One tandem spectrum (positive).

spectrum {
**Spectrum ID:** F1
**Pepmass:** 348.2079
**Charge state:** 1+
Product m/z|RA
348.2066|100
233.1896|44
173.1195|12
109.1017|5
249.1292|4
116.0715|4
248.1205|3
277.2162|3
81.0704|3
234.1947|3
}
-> Tentative composition C22H26N3O+. Another ion of the same compound would help confirm this. Retention 226 s.

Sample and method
Species: Homo sapiens
Instrument: Q Exactive
Study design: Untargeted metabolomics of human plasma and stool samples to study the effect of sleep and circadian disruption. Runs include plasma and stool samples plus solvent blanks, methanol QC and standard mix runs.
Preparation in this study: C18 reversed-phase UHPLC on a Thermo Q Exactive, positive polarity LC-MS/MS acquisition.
Method: C18 RP-UHPLC, positive mode, Q Exactive
Material: blood plasma
Project: ONR HumanStudy
